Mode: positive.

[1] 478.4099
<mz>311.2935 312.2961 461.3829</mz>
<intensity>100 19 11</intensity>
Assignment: The ion is C26H56NO6+. Much of the strong signal is not assigned to this ion. RT 8.2 min.

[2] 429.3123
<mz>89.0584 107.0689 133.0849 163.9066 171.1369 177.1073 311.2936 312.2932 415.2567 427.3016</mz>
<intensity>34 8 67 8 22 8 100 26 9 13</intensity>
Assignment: Ion formula probably C26H41N2O3+. A better scan would help confirm this. RT 8.0 min.

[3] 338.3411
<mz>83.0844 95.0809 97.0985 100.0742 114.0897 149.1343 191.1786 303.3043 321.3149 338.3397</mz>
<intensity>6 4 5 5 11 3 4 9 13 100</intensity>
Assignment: Probably FA 22:1 amide, C22H43NO, as [M+H]+. RT 8.3 min.

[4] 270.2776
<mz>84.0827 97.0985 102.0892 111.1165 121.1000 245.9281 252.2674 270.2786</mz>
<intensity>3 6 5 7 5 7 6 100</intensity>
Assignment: The ion is C17H36NO+. A better scan would help confirm this. RT 8.1 min.

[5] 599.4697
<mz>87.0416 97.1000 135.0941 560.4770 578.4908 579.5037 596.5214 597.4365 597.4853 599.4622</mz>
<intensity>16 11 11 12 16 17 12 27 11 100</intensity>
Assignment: No confident match or formula. RT 8.6 min.

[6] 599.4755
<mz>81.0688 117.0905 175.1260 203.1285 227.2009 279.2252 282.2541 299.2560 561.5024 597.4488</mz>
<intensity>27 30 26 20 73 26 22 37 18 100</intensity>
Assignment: No confident match or formula. RT 8.6 min.

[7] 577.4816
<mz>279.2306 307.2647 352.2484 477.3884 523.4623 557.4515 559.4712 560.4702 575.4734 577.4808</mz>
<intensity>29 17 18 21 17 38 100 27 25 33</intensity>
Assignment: The ion is C36H65O5+. RT 8.6 min.

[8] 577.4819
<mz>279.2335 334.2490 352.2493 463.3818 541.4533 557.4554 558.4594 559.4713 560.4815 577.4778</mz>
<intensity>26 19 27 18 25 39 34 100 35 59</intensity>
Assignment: Ion formula probably C36H65O5+. RT 8.5 min.

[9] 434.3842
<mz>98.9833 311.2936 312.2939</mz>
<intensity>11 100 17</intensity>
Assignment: The ion is C24H52NO5+. Much of the strong signal is not assigned to this ion. RT 8.2 min.

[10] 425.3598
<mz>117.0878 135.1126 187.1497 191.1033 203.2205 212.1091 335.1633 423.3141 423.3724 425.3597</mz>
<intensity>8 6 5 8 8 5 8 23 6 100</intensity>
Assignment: Ion formula probably C26H49O4+. A better scan would help confirm this. RT 8.6 min.

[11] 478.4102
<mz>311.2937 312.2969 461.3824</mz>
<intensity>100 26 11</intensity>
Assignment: The ion is C26H56NO6+. Much of the strong signal is not assigned to this ion. RT 8.2 min.

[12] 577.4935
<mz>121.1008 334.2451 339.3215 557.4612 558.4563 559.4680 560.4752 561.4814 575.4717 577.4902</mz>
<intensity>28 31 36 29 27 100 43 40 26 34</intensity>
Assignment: By mass alone: 121.1008 C9H13+. RT 8.6 min.

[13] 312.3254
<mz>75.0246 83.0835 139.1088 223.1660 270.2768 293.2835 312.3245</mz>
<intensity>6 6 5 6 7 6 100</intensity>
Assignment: Ion formula probably C20H42NO+. A better scan would help confirm this. RT 8.3 min.

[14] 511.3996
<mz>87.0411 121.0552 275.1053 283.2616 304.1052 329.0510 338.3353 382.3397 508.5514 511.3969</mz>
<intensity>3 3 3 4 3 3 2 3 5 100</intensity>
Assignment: Ion formula probably C28H56NaO6+. A better scan would help confirm this. RT 8.7 min.

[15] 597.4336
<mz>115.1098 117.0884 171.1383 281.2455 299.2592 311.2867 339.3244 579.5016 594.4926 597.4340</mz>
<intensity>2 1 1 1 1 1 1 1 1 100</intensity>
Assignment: Ion formula probably C32H62NaO8+. Another ion of the same compound would help confirm this. RT 8.7 min.

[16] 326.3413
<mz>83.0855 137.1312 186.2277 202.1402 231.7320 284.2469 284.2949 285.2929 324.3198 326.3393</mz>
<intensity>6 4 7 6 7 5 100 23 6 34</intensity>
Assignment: The ion is C21H44NO+. A better scan would help confirm this. RT 8.5 min.
Assigned peaks: 83.0855: C6H11+; 284.2949: C18H38NO+; 326.3393: precursor
Chance of each structure for C21H43NO [M+H]+: N-propyloctadecanamide, CCCCCCCCCCCCCCCCCC(=O)NCCC 0.12; other 0.88

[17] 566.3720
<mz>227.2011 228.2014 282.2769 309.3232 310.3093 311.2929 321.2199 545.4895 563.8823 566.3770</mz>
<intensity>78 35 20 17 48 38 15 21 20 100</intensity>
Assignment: No confident match or formula. RT 8.7 min.

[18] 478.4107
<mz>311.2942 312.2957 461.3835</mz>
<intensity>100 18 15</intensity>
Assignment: The ion is C26H56NO6+. Much of the strong signal is not assigned to this ion. RT 8.1 min.

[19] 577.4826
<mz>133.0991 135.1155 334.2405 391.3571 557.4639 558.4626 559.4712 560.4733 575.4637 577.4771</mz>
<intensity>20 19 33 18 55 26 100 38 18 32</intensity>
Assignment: The ion is C36H65O5+. Much of the strong signal is not assigned to this ion. RT 8.6 min.

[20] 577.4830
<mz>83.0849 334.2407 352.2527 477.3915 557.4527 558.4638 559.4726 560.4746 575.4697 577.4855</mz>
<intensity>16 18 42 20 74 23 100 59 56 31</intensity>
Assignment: The ion is C36H65O5+. RT 8.6 min.

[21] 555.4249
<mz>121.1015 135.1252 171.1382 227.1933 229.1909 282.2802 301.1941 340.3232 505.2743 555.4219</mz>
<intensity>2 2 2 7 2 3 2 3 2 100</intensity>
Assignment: Ion formula probably C30H60NaO7+. A better scan would help confirm this. RT 8.7 min.

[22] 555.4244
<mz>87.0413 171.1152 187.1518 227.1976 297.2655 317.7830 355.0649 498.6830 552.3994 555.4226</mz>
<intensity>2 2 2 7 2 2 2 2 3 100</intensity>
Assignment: The ion is C30H60NaO7+. A better scan would help confirm this. RT 8.7 min.

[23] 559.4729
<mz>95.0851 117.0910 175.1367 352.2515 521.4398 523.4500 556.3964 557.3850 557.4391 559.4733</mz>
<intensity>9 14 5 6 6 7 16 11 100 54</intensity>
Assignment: Ion formula probably C36H63O4+. A better scan would help confirm this. Much of the strong signal is not assigned to this ion. RT 8.5 min.

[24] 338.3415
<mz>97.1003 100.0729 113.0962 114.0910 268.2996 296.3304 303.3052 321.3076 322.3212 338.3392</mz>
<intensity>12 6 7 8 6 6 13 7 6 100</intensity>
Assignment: Probably FA 22:1 amide, C22H43NO, as [M+H]+. RT 8.3 min.

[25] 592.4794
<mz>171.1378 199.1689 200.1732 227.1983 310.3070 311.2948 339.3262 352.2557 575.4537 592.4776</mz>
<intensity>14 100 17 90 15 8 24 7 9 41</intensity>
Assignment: Ion formula probably C32H66NO8+. Another ion of the same compound would help confirm this. RT 8.7 min.
Assigned peaks: 171.1378: C10H19O2+; 199.1689: C12H23O2+; 311.2948: C20H39O2+; 339.3262: C22H43O2+; 575.4537: C32H63O8+; 592.4776: precursor

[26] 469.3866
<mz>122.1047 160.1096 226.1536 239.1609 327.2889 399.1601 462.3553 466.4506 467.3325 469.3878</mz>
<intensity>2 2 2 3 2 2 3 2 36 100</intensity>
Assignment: Ion formula probably C26H54NaO5+. Another ion of the same compound would help confirm this. RT 8.5 min.

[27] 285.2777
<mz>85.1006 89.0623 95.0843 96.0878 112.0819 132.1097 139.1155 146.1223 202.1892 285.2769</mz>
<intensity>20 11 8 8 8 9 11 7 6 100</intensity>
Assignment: Ion C18H37O2+, likely [M+H]+ of C18H36O2; structure open. RT 8.2 min.

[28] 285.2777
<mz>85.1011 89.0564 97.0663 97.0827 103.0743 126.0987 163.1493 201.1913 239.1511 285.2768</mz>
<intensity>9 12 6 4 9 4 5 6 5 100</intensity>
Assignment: The ion is C18H37O2+. RT 8.1 min.

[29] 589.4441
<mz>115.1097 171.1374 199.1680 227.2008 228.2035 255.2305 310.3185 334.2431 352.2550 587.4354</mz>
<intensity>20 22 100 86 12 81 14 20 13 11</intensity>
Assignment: Ion formula probably C36H61O6+. A better scan would help confirm this. RT 8.7 min.
Assigned peaks: 171.1374: C10H19O2+; 199.1680: C12H23O2+; 227.2008: C14H27O2+; 255.2305: C16H31O2+

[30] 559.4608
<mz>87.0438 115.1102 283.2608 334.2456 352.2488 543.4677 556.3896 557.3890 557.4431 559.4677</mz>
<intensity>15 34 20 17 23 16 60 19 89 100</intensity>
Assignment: By mass alone: 87.0438 C4H7O2+. RT 8.6 min.

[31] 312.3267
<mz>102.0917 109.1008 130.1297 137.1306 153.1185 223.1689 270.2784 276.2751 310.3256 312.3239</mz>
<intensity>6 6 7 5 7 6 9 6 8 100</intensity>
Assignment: Ion formula probably C20H42NO+. RT 8.3 min.

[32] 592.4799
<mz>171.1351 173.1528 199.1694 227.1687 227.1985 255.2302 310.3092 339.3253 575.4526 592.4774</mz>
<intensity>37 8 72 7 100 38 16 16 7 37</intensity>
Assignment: Ion formula probably C32H66NO8+. Another ion of the same compound would help confirm this. RT 8.7 min.
Assigned peaks: 173.1528: C10H21O2+; 199.1694: C12H23O2+; 255.2302: C16H31O2+; 310.3092: C20H40NO+; 339.3253: C22H43O2+; 575.4526: C32H63O8+

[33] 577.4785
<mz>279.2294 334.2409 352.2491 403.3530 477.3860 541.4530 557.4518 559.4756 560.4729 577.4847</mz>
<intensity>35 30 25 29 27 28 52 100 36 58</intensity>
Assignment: Ion formula probably C36H65O5+. A better scan would help confirm this. RT 8.5 min.

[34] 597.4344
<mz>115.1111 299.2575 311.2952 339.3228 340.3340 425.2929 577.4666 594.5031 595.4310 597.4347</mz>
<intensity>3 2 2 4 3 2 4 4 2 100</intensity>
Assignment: Ion formula probably C32H62NaO8+. Another ion of the same compound would help confirm this. RT 8.7 min.

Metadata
Organism: Homo sapiens
MS platform: maXis impact HD
Study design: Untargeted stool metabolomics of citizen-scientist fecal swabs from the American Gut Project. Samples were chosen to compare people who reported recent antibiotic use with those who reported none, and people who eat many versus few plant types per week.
Material: stool (fecal swab)
Method: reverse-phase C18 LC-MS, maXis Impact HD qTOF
Extract: 90% ethanol-water
Project: American Gut Phase 1 - Metabolomics
